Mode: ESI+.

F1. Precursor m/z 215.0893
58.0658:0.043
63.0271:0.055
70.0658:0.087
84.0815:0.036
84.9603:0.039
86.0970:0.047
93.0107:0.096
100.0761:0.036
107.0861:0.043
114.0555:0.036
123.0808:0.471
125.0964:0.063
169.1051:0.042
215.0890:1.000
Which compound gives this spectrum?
Fragments with one fitting formula: 84.0815 C5H10N+, 70.0658 C4H8N+. Observed at 1.6 min.

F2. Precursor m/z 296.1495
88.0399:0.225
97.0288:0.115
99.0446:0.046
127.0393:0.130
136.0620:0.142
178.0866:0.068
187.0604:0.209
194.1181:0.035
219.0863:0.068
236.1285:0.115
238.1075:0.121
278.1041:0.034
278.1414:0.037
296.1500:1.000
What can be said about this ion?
Mass differences fit C2H4O2 to 236.1285. Fragment formulas: 187.0604 C8H11O5+, 127.0393 C6H7O3+, 88.0399 C3H6NO2+. Likely formula C15H21NO5 ([M+H]+, ion C15H22NO5+). Estimated probability 0.71. Observed at 1.9 min.

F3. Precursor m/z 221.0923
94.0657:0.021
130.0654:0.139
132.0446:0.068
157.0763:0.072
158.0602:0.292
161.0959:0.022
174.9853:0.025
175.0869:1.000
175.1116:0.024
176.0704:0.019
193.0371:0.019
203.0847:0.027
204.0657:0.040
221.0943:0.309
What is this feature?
Mass differences fit CH2O2 to 175.0869. Tentatively Oxindolylalanine, NC(CC1C(=O)Nc2ccccc21)C(=O)O (C11H12N2O3, [M+H]+). Likely class: Indoles and derivatives. Estimated probability 0.63. Observed at 1.9 min.
Ranked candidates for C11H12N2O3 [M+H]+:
- Oxindolylalanine, NC(CC1C(=O)Nc2ccccc21)C(=O)O 0.63
- O=C(O)C1CC2c3ccccc3NOC2N1 0.04
- 2-(3-amino-2-oxo-3,4-dihydro-1H-quinolin-4-yl)acetic acid, NC1C(=O)Nc2ccccc2C1CC(=O)O 0.04
- O=C(O)C1CC2(O)c3ccccc3NC2N1 0.03
- other 0.26

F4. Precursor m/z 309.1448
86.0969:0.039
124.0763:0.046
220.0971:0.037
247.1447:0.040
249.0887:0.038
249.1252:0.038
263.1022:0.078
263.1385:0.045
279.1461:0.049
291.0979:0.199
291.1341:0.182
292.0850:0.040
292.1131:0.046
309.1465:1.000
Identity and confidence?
Mass differences fit H2O to 291.1341, C2H4O2 to 249.1252. Composition C15H21N2O5+; not identified further. This scan alone may not settle the call. Estimated probability 0.96. Observed at 2.2 min.

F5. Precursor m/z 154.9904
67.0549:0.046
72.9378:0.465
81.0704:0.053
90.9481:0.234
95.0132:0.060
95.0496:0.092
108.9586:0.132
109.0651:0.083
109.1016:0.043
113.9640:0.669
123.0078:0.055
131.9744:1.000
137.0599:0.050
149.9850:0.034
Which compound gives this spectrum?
Reads as inorganic or metal-containing ion. Estimated probability 0.80. Observed at 1.2 min.

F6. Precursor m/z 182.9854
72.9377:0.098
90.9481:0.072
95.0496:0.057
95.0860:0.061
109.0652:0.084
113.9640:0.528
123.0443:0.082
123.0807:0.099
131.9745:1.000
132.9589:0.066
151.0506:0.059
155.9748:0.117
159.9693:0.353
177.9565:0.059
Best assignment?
Likely iron adduct ion: FeC5H7N2O2+. Estimated probability 0.91. Observed at 1.6 min.

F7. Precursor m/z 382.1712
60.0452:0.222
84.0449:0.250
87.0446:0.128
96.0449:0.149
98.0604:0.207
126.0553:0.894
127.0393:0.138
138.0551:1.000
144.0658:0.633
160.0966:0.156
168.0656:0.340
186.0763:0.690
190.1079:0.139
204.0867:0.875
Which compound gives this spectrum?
Tentatively alpha-Fucp-(1->3)-GlcpNAcOMe, COC1OC(CO)C(O)C(OC2OC(C)C(O)C(O)C2O)C1NC(C)=O or a related isomer (C15H27NO10, [M+H]+). Likely class: Organooxygen compounds. Estimated probability 0.51. Observed at 1.4 min.

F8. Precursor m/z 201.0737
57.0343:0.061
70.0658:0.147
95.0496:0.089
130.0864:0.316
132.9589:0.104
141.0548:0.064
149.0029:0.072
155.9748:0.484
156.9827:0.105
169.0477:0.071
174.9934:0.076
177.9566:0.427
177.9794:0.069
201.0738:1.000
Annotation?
Mass differences fit CH4O to 169.0477. Fragments with one fitting formula: 70.0658 C4H8N+. Observed at 1.3 min.

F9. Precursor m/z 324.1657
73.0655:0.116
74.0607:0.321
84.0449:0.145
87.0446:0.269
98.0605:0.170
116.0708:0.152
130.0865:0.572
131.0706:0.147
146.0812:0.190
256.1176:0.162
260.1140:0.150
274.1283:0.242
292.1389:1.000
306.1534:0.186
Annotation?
Likely formula C13H25NO8 ([M+H]+, ion C13H26NO8+). Likely class: Organooxygen compounds. Estimated probability 0.97. Observed at 1.4 min.

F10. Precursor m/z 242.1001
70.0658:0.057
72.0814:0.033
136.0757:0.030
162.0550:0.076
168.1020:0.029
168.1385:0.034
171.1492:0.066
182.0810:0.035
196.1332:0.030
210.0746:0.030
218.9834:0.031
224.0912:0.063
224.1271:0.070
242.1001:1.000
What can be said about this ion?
Mass differences fit H2O to 224.0912, CH4O to 210.0746. Best ion formula, uncertain: C9H17NNaO5+. Estimated probability 0.65. Observed at 1.4 min.

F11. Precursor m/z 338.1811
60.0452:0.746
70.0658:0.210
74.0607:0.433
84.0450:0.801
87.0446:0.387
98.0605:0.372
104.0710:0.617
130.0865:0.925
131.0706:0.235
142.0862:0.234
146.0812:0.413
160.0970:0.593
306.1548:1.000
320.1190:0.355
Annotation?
Mass differences fit CH4O to 306.1548. Likely formula C14H27NO8 ([M+H]+, ion C14H28NO8+). Estimated probability 0.79. Observed at 2.1 min.

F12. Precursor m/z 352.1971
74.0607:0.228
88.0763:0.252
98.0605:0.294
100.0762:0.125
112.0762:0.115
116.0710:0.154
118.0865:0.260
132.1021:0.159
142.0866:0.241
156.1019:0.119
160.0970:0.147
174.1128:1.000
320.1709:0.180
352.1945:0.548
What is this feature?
Mass differences fit CH4O to 320.1709. Ranked ion formulas (unconfirmed): C15H30NO8+ (score 0.61, explains 89%). If C15H30NO8+: fragment formulas: 320.1709 C14H26NO7+, 174.1128 C8H16NO3+, 160.0970 C7H14NO3+. Observed at 1.4 min.

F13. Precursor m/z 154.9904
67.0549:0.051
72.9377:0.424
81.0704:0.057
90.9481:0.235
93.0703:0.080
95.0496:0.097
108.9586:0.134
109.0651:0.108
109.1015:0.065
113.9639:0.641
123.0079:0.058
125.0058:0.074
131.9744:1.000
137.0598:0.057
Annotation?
Reads as inorganic or metal-containing ion. Estimated probability 0.80. Observed at 2.1 min.

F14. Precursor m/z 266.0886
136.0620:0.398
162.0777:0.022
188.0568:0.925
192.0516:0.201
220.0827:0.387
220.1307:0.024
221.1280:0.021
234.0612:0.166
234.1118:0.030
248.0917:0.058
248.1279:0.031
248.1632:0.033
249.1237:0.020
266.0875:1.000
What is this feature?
Mass differences fit CH2O2 to 220.0827. Fragments with one fitting formula: 136.0620 C5H6N5+. Observed at 1.9 min.

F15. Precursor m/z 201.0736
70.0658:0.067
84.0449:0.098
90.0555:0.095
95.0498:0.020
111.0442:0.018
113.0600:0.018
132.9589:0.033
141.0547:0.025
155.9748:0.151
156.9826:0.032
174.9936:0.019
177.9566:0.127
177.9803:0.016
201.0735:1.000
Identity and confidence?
Fragments with one fitting formula: 90.0555 C3H8NO2+, 84.0449 C4H6NO+, 70.0658 C4H8N+. Observed at 1.2 min.

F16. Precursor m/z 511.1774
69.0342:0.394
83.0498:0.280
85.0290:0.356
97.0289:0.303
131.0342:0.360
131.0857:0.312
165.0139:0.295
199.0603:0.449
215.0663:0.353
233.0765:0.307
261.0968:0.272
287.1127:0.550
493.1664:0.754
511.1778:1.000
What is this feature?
Fragments with one fitting formula: 131.0857 C10H11+, 131.0342 C5H7O4+, 97.0289 C5H5O2+, 85.0290 C4H5O2+, 83.0498 C5H7O+. Observed at 1.7 min.

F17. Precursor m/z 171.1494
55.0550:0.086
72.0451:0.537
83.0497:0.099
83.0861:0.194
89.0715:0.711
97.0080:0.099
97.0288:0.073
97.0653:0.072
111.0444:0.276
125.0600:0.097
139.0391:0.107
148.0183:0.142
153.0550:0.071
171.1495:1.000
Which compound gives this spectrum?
Fragments: 89.0715 C3H9N2O+, 83.0861 C6H11+, 83.0497 C5H7O+, 72.0451 C3H6NO+. Likely formula C9H18N2O ([M+H]+, ion C9H19N2O+). Estimated probability 0.88. Observed at 2.0 min.

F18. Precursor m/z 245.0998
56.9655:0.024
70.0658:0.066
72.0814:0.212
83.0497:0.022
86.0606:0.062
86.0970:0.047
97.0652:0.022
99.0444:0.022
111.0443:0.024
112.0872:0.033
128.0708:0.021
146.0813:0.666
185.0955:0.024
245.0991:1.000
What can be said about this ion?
Fragments with one fitting formula: 86.0970 C5H12N+, 86.0606 C4H8NO+, 72.0814 C4H10N+. Observed at 2.0 min.

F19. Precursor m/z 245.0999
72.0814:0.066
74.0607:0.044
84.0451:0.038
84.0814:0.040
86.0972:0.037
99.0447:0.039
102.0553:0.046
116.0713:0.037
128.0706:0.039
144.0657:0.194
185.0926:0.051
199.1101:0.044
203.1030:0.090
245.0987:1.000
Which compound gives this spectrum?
Fragments with one fitting formula: 128.0706 C6H10NO2+, 116.0713 C5H10NO2+, 102.0553 C4H8NO2+, 86.0972 C5H12N+, 84.0814 C5H10N+, 84.0451 C4H6NO+, 74.0607 C3H8NO+, 72.0814 C4H10N+. Observed at 1.5 min.

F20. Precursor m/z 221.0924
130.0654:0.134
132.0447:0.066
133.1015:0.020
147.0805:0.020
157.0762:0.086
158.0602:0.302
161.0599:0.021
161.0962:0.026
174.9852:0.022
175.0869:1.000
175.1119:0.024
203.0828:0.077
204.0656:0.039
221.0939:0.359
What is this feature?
Mass differences fit CH2O2 to 175.0869. Tentatively Oxindolylalanine, NC(CC1C(=O)Nc2ccccc21)C(=O)O (C11H12N2O3, [M+H]+). Likely class: Indoles and derivatives. Estimated probability 0.64. Observed at 1.6 min.
Ranked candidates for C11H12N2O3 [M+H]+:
- Oxindolylalanine, NC(CC1C(=O)Nc2ccccc21)C(=O)O 0.64
- O=C(O)C1CC2c3ccccc3NOC2N1 0.04
- 2-(3-amino-2-oxo-3,4-dihydro-1H-quinolin-4-yl)acetic acid, NC1C(=O)Nc2ccccc2C1CC(=O)O 0.04
- O=C(O)C1CC2(O)c3ccccc3NC2N1 0.03
- other 0.25

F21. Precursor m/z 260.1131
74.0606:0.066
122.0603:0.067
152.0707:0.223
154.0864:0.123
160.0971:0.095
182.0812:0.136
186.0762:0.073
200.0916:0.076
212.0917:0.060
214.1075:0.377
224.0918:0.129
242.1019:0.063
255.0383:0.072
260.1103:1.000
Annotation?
Mass differences fit 2 H2O to 224.0918, CH2O2 to 214.1075, C2H4O2 to 200.0916. Fragments with one fitting formula: 160.0971 C7H14NO3+, 154.0864 C8H12NO2+, 152.0707 C8H10NO2+, 122.0603 C7H8NO+, 74.0606 C3H8NO+. Observed at 1.4 min.

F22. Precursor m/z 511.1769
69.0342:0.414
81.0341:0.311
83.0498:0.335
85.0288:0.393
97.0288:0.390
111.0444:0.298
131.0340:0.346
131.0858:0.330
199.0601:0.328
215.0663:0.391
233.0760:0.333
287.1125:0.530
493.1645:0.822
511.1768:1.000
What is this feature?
Fragments with one fitting formula: 131.0858 C10H11+, 131.0340 C5H7O4+, 111.0444 C6H7O2+, 97.0288 C5H5O2+, 85.0288 C4H5O2+, 83.0498 C5H7O+, 81.0341 C5H5O+, 69.0342 C4H5O+. Observed at 1.8 min.

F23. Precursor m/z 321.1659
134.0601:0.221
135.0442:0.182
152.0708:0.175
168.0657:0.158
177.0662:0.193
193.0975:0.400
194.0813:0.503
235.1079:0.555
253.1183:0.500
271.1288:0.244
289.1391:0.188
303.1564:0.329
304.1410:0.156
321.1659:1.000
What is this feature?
Mass differences fit NH3 to 304.1410, H2O to 303.1564. Likely formula C13H24N2O7 ([M+H]+, ion C13H25N2O7+). Estimated probability 0.89. Observed at 1.2 min.

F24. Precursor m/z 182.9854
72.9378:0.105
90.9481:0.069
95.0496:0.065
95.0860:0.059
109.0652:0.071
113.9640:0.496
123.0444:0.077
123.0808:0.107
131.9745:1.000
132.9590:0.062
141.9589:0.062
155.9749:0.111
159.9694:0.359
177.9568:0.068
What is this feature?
Likely iron adduct ion: FeC5H7N2O2+. Estimated probability 0.91. Observed at 1.9 min.

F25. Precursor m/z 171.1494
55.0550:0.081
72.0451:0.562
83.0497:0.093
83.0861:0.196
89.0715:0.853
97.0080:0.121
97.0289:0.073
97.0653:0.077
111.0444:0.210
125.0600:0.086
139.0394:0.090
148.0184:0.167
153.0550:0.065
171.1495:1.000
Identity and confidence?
Likely formula C9H18N2O ([M+H]+, ion C9H19N2O+). Estimated probability 0.86. Observed at 1.9 min.
Ranked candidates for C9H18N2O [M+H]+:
- 3-Cyclohexyl-1,1-dimethylurea, CN(C)C(=O)NC1CCCCC1 0.33
- other 0.67

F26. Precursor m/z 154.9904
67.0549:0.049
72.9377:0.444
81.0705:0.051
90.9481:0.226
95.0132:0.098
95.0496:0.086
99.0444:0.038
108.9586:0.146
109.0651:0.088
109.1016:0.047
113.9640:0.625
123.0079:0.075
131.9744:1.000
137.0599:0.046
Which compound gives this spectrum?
Reads as inorganic or metal-containing ion. Estimated probability 0.80. Observed at 1.6 min.

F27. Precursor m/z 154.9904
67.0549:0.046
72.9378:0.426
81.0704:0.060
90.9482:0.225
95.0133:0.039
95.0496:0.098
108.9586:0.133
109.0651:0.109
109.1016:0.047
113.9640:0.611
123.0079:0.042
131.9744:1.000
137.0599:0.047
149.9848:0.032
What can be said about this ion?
Reads as inorganic or metal-containing ion. Estimated probability 0.80. Observed at 2.0 min.

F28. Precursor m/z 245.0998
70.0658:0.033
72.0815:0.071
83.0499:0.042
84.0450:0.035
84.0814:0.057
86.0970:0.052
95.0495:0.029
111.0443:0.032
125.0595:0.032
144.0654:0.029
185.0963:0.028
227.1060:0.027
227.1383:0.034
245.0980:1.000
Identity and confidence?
Fragments with one fitting formula: 95.0495 C6H7O+, 86.0970 C5H12N+, 84.0814 C5H10N+, 84.0450 C4H6NO+, 83.0499 C5H7O+, 72.0815 C4H10N+, 70.0658 C4H8N+. Observed at 1.6 min.

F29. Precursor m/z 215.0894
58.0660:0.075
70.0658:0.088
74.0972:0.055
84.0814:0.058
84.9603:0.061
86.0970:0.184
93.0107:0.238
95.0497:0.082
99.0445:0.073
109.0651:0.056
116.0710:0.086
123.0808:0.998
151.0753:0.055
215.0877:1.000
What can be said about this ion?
Fragments with one fitting formula: 84.0814 C5H10N+, 70.0658 C4H8N+. Observed at 1.5 min.

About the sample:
Source given for the study: dissolved organic matter
Acquired on: Q Exactive Plus
Preparation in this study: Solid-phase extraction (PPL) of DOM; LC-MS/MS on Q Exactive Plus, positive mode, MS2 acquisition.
Material: dissolved organic matter, PPL extract
Title: NIOZ data for DOM interlaboratory study
